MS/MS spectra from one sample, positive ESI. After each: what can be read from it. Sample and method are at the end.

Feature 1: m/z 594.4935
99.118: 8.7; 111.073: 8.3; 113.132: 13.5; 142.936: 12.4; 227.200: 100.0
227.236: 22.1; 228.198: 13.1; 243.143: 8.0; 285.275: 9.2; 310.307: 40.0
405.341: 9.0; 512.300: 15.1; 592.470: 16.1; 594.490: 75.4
By mass alone: 113.132 C8H17+, 99.118 C7H15+. Retention time: 8.7 min.

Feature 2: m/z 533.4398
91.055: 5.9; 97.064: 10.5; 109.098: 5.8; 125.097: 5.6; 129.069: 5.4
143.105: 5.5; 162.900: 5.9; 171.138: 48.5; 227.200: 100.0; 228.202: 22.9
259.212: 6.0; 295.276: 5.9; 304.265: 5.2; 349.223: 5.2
Ion formula probably C30H61O7+. Estimated probability 0.62. Retention time: 8.8 min.
Peak assignments: m/z 349.223 C17H33O7+ (C13H28 lost) | m/z 227.200 C14H27O2+ | m/z 171.138 C10H19O2+ | m/z 129.069 C10H9+ | m/z 125.097 C8H13O+ | m/z 97.064 C6H9O+ | m/z 91.055 C7H7+

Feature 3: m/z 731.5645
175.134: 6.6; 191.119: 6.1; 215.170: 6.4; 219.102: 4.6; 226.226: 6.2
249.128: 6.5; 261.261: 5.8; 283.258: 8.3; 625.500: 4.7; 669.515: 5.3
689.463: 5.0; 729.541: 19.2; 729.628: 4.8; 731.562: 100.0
Ion formula probably C39H80NaO10+. This ion alone may not settle the call. Retention time: 9.1 min.

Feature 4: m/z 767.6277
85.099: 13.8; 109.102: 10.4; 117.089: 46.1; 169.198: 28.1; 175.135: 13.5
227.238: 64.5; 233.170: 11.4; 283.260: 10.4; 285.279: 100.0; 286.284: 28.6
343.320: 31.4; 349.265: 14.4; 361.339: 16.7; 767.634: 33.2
By mass alone: 109.102 C8H13+. Retention time: 9.3 min.

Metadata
Organism: Homo sapiens
MS platform: maXis
Preparation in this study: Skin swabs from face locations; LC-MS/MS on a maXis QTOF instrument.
Sample: treatment: Colgate facial cleanser; material: facial skin swab; time: day 14, 0 hours after use
Title: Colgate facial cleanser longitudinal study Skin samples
Tags: Facial cleanser, skin, temporal
Repository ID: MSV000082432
